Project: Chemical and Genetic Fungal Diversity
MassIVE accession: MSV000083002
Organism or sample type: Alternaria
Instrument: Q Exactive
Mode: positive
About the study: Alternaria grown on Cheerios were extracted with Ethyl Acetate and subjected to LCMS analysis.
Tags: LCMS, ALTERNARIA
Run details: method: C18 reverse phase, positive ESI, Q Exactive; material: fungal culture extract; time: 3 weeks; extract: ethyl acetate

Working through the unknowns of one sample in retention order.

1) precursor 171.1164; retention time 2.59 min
55.018=20.86
55.054=5.07 (C4H7+ (loss of C9H8))
79.054=3.82 (C6H7+ (loss of C7H8))
83.085=8.09 (C6H11+ (loss of C7H4))
89.071=6.38
91.054=5.22 (C7H7+ (loss of C6H8))
93.070=6.38 (C7H9+ (loss of C6H6))
107.085=6.92 (C8H11+ (loss of C5H4))
111.044=4.45
111.080=4.21
125.059=10.05
125.096=12.09
128.062=3.89
128.107=9.91
129.070=26.17 (C10H9+ (loss of C3H6))
143.085=47.24 (C11H11+ (loss of C2H4))
143.106=12.55
144.089=3.85
148.977=4.48
153.091=6.72
156.093=10.20 (C12H12+•)
171.116=100.00 (C13H15+ (precursor))
-> Ion formula probably C13H15+. (p = 0.79)

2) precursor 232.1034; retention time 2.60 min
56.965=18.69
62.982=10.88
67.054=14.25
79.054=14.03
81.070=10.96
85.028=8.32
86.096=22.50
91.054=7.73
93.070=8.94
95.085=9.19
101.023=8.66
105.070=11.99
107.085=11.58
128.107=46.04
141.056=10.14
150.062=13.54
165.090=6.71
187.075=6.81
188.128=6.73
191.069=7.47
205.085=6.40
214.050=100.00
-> Small ions: 128.107 C7H14NO+.

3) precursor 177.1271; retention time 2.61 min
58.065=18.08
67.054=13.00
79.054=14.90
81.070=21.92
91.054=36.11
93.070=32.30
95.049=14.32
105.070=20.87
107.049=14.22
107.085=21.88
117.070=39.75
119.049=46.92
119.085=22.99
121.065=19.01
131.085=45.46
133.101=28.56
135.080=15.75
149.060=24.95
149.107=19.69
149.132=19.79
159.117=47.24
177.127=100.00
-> Losses from the precursor: H2O to 159.117, CO to 149.132, C2H6O to 131.085, C4H8 to 121.065. Small ions: 159.117 C12H15+, 149.132 C11H17+, 149.107 C9H13N2+, 135.080 C9H11O+, 133.101 C10H13+, 131.085 C10H11+, 121.065 C8H9O+, 119.085 C9H11+, 117.070 C9H9+, 107.085 C8H11+, 107.049 C7H7O+, 105.070 C8H9+, 95.049 C6H7O+, 93.070 C7H9+, 91.054 C7H7+, 81.070 C6H9+, 79.054 C6H7+, 67.054 C5H7+. Commonly read as 91.054 (benzyl or tropylium), though other structures fit.

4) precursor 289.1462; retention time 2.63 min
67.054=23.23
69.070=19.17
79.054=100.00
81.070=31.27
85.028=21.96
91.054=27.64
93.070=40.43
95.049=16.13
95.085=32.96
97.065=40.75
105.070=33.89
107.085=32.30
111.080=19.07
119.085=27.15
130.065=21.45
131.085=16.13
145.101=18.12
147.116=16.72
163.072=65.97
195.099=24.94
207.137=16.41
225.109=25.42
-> Small ions: 147.116 C11H15+, 145.101 C11H13+, 131.085 C10H11+, 130.065 C9H8N+, 119.085 C9H11+, 111.080 C7H11O+, 107.085 C8H11+, 105.070 C8H9+, 97.065 C6H9O+, 95.085 C7H11+, 95.049 C6H7O+, 93.070 C7H9+, 91.054 C7H7+, 85.028 C4H5O2+, 81.070 C6H9+, 79.054 C6H7+, 69.070 C5H9+, 67.054 C5H7+. Commonly read as 130.065 (indole methylene), 91.054 (benzyl or tropylium), though other structures fit.

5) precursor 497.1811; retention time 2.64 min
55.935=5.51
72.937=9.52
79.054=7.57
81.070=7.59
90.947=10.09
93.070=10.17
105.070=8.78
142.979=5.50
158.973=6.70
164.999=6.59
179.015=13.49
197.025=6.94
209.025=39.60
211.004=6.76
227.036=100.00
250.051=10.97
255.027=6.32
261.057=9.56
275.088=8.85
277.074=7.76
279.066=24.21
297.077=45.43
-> Small ions: 105.070 C8H9+, 93.070 C7H9+, 81.070 C6H9+, 79.054 C6H7+.

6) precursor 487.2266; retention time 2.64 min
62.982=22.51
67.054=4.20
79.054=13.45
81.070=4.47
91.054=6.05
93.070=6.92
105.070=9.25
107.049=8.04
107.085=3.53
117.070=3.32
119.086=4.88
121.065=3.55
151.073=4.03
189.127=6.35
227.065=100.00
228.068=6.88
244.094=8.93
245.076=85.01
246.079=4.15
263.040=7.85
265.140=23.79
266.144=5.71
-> Small ions: 107.049 C7H7O+, 105.070 C8H9+, 93.070 C7H9+, 91.054 C7H7+, 79.054 C6H7+.

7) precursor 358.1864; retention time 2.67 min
81.033=5.75 (C5H5O+)
91.054=4.31 (C7H7+)
93.070=4.88 (C7H9+)
105.070=7.09 (C8H9+)
107.085=3.53
117.070=7.23 (C9H9+)
118.086=3.60
119.085=4.99 (C9H11+)
129.070=4.11 (C10H9+)
131.085=7.13 (C10H11+)
136.062=100.00 (C5H6N5+)
143.085=6.22 (C11H11+)
145.101=6.29 (C11H13+)
157.101=3.27
159.117=13.31 (C12H15+ (loss of C6H9N5O3))
169.101=4.72 (C13H13+ (loss of C5H11N5O3))
187.111=12.38 (C13H15O+ (loss of C5H9N5O2))
220.082=3.58
322.165=13.26 (C18H20N5O+ (loss of 2 H2O))
340.176=31.05 (C18H22N5O2+ (loss of H2O))
341.179=4.17
358.188=10.85 (C18H24N5O3+ (precursor))
-> Ion formula probably C18H24N5O3+. (p = 0.65)

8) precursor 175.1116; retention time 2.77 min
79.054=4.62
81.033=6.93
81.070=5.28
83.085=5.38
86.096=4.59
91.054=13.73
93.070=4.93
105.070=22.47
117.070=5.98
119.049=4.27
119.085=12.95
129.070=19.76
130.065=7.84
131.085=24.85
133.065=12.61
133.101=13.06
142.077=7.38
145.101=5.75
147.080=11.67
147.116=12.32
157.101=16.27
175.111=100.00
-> Losses from the precursor: H2O to 157.101, C2H2O to 133.101, C3H6 to 133.065, C2H6O to 129.070. Small ions: 157.101 C12H13+, 147.116 C11H15+, 145.101 C11H13+, 133.101 C10H13+, 131.085 C10H11+, 130.065 C9H8N+, 129.070 C10H9+, 119.085 C9H11+, 117.070 C9H9+, 105.070 C8H9+, 93.070 C7H9+, 91.054 C7H7+, 83.085 C6H11+, 81.070 C6H9+, 81.033 C5H5O+, 79.054 C6H7+. Commonly read as 130.065 (indole methylene), 91.054 (benzyl or tropylium), though other structures fit.

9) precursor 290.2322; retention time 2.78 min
67.054=9.90 (C5H7+)
71.049=23.97 (C4H7O+)
79.054=22.50 (C6H7+)
81.070=100.00 (C6H9+)
93.070=18.02 (C7H9+ (loss of C8H23NO4))
95.085=19.38 (C7H11+ (loss of C8H21NO4))
97.065=19.43 (C6H9O+ (loss of C9H23NO3))
99.080=17.29 (C6H11O+ (loss of C9H21NO3))
105.070=11.49 (C8H9+ (loss of C7H23NO4))
107.085=24.80 (C8H11+ (loss of C7H21NO4))
119.085=9.94 (C9H11+ (loss of C6H21NO4))
121.101=9.70
123.080=14.15 (C8H11O+ (loss of C7H21NO3))
127.075=11.11 (C7H11O2+ (loss of C8H21NO2))
131.085=13.56 (C10H11+ (loss of C5H21NO4))
163.072=12.35
191.143=11.90 (C13H19O+ (loss of C2H13NO3))
209.153=45.63 (C13H21O2+ (loss of C2H11NO2))
248.089=9.63
249.092=18.04
250.107=13.24
273.123=12.33
-> Ion C15H32NO4+, likely [M+NH4]+ of C15H28O4; structure open. (p = 0.81)

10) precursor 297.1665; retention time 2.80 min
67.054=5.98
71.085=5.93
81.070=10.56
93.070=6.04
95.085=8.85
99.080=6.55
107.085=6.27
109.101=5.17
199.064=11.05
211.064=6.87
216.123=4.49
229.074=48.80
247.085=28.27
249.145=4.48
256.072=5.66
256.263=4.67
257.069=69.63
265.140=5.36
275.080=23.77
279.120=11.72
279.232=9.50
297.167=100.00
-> Ion formula probably C14H26NaO5+. The call may need more than this one scan. Much of the strong signal is not assigned to this ion.

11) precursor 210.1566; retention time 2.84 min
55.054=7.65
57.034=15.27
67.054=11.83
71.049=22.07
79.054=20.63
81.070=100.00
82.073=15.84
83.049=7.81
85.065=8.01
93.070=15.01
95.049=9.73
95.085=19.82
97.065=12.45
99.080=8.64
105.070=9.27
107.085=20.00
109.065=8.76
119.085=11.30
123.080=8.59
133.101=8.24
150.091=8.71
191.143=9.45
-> Ion formula probably C13H21O2+. What was isolated is the M+1 isotope of that ion. (p = 0.79)

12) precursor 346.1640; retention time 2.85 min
67.054=6.74 (C5H7+)
71.049=8.19 (C4H7O+)
79.054=15.89 (C6H7+)
81.070=7.65 (C6H9+)
85.028=27.47 (C4H5O2+)
91.054=15.69 (C7H7+)
93.070=14.87 (C7H9+)
95.085=7.39 (C7H11+)
105.070=12.55 (C8H9+)
107.049=13.65 (C7H7O+)
107.085=19.07 (C8H11+)
117.070=8.19 (C9H9+)
119.085=27.00 (C9H11+)
124.039=26.64 (C6H6NO2+)
131.085=5.82 (C10H11+)
143.086=5.68 (C11H11+)
145.101=10.10 (C11H13+)
147.080=18.38 (C10H11O+ (loss of C9H13NO4))
161.096=10.06 (C11H13O+ (loss of C8H11NO4))
165.090=12.21 (C10H13O2+ (loss of C9H11NO3))
227.111=6.38
346.164=100.00 (C19H24NO5+ (precursor))
-> Ion C19H24NO5+, likely [M+H]+ of C19H23NO5; structure open. (p = 0.82)

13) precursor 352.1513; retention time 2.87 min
67.054=13.82 (C5H7+)
79.054=18.91 (C6H7+)
81.070=15.12 (C6H9+)
91.054=26.27 (C7H7+)
93.070=23.86 (C7H9+)
95.085=17.69 (C7H11+)
105.070=29.93 (C8H9+)
107.085=15.08 (C8H11+)
117.070=69.09 (C9H9+)
119.085=30.88 (C9H11+)
129.070=52.98 (C10H9+)
131.085=53.42 (C10H11+)
133.101=16.82 (C10H13+)
143.085=52.34 (C11H11+)
145.101=44.36 (C11H13+)
146.021=100.00 (C3H9KNO3+)
159.117=78.81 (C12H15+ (loss of C4H12KNO5))
161.132=21.98 (C12H17+ (loss of C4H10KNO5))
171.116=56.93 (C13H15+ (loss of C3H12KNO5))
189.127=24.33 (C13H17O+ (loss of C3H10KNO4))
229.119=11.47 (C10H22KO3+ (loss of C6H5NO2))
293.046=12.78
-> Ion formula probably C16H27KNO5+. Another ion of the same compound would help confirm this. (p = 0.55)

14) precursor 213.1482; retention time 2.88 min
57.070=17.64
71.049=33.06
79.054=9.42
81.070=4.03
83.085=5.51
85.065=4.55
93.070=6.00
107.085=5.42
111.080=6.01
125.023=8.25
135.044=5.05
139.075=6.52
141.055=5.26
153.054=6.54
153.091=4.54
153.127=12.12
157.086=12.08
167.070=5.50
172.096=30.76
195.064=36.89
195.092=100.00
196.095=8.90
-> Ion formula probably C12H21O3+. Much of the strong signal is not assigned to this ion.

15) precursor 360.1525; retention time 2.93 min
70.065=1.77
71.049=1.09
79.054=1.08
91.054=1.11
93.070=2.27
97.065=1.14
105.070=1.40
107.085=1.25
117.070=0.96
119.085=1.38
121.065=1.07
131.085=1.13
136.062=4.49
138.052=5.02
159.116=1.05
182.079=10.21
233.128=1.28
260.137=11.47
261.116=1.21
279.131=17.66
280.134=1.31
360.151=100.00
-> Formula candidates: C16H21F3N3O3+ 0.87. Top candidate: [M+H]+ of C16H20F3N3O3. If C16H21F3N3O3+: peaks explained: 279.131 C12H18F3N2O2+, 260.137 C12H17F3N3+, 233.128 C13H17N2O2+, 182.079 C7H11F3NO+, 159.116 C12H15+, 138.052 C5H7F3N+, 131.085 C10H11+, 121.065 C8H9O+, 119.085 C9H11+, 117.070 C9H9+, 107.085 C8H11+, 105.070 C8H9+, 97.065 C6H9O+, 93.070 C7H9+, 91.054 C7H7+, 79.054 C6H7+, 71.049 C4H7O+, 70.065 C4H8N+.

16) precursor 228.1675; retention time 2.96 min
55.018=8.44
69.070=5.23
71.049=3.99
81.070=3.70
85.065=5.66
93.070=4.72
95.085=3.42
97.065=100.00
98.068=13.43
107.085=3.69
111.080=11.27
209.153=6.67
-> No annotation.

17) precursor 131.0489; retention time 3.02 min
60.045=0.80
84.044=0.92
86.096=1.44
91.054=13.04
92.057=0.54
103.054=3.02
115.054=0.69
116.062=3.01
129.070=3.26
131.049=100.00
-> Losses from the precursor: CO to 103.054. Small ions: 115.054 C9H7+, 103.054 C8H7+, 91.054 C7H7+. Commonly read as 91.054 (benzyl or tropylium), though other structures fit.

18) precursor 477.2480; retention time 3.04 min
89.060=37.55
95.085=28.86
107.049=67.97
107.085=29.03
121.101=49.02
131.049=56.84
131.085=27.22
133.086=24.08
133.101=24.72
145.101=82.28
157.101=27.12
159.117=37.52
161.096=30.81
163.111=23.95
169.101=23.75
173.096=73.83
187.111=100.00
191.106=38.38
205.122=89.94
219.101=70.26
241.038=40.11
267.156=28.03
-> Formula candidates: C26H37O8+ 0.57. Top candidate: [M+H]+ of C26H36O8. If C26H37O8+: peaks explained: 219.101 C13H15O3+, 205.122 C13H17O2+, 191.106 C12H15O2+, 187.111 C13H15O+, 173.096 C12H13O+, 169.101 C13H13+, 163.111 C11H15O+, 161.096 C11H13O+, 159.117 C12H15+, 157.101 C12H13+, 145.101 C11H13+, 133.101 C10H13+, 133.086 C6H13O3+, 131.085 C10H11+, 131.049 C9H7O+, 107.085 C8H11+, 107.049 C7H7O+, 95.085 C7H11+, 89.060 C4H9O2+.

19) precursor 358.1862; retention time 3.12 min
81.033=5.97 (C5H5O+)
91.054=3.66
93.070=3.49
105.070=4.25 (C8H9+)
117.070=6.31 (C9H9+)
119.085=5.79 (C9H11+)
129.070=4.22 (C10H9+)
131.085=6.88 (C10H11+)
136.062=100.00 (C5H6N5+)
143.085=6.21 (C11H11+)
145.101=5.18 (C11H13+)
151.072=3.85
157.101=3.63
159.117=11.95 (C12H15+ (loss of C6H9N5O3))
169.101=4.43 (C13H13+ (loss of C5H11N5O3))
187.111=14.47 (C13H15O+ (loss of C5H9N5O2))
247.130=4.89
322.165=22.92 (C18H20N5O+ (loss of 2 H2O))
340.176=6.85 (C18H22N5O2+ (loss of H2O))
-> Ion formula probably C18H24N5O3+. (p = 0.65)

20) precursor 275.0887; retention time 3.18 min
67.054=2.24 (C5H7+)
69.070=2.37 (C5H9+)
71.049=9.04 (C4H7O+)
79.054=2.43 (C6H7+ (loss of C7H9NaO5))
81.070=3.81 (C6H9+ (loss of C7H7NaO5))
91.054=2.52 (C7H7+ (loss of C6H9NaO5))
93.070=4.87 (C7H9+ (loss of C6H7NaO5))
95.049=3.00 (C6H7O+ (loss of C7H9NaO4))
95.085=2.65 (C7H11+ (loss of C6H5NaO5))
97.065=4.01 (C6H9O+ (loss of C7H7NaO4))
105.070=3.76 (C8H9+ (loss of C5H7NaO5))
107.085=3.46 (C8H11+ (loss of C5H5NaO5))
111.080=2.01 (C7H11O+ (loss of C6H5NaO4))
119.085=3.00 (C9H11+ (loss of C4H5NaO5))
121.065=2.37 (C8H9O+ (loss of C5H7NaO4))
133.101=2.14 (C10H13+ (loss of C3H3NaO5))
175.111=2.83
193.122=3.96
203.107=1.99
221.117=4.00
257.078=26.81 (C13H14NaO4+ (loss of H2O))
275.088=100.00 (C13H16NaO5+ (precursor))
-> Ion formula probably C13H16NaO5+. (p = 0.82)

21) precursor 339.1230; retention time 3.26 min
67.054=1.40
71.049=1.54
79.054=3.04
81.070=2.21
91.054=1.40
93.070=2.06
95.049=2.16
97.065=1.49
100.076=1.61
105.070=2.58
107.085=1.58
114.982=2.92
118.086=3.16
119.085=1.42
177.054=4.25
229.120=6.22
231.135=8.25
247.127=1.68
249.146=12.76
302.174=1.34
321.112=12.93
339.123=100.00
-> Losses from the precursor: H2O to 321.112. Small ions: 119.085 C9H11+, 118.086 C5H12NO2+, 107.085 C8H11+, 105.070 C8H9+, 100.076 C5H10NO+, 97.065 C6H9O+, 95.049 C6H7O+, 93.070 C7H9+, 91.054 C7H7+, 81.070 C6H9+, 79.054 C6H7+, 71.049 C4H7O+, 67.054 C5H7+.

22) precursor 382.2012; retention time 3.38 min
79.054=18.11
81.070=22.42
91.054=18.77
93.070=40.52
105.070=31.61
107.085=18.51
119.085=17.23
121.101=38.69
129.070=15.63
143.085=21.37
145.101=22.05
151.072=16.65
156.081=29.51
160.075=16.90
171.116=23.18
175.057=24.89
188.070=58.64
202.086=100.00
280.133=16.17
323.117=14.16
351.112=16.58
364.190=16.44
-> Formula candidates: C23H28NO4+ 0.84. If C23H28NO4+: main product ions: 364.190 C23H26NO3+, 280.133 C18H18NO2+, 202.086 C12H12NO2+, 188.070 C11H10NO2+, 171.116 C13H15+, 160.075 C10H10NO+, 156.081 C11H10N+, 145.101 C11H13+, 143.085 C11H11+, 129.070 C10H9+, 119.085 C9H11+, 107.085 C8H11+, 105.070 C8H9+, 93.070 C7H9+, 91.054 C7H7+, 81.070 C6H9+, 79.054 C6H7+. Losses from the precursor: H2O to 364.190.
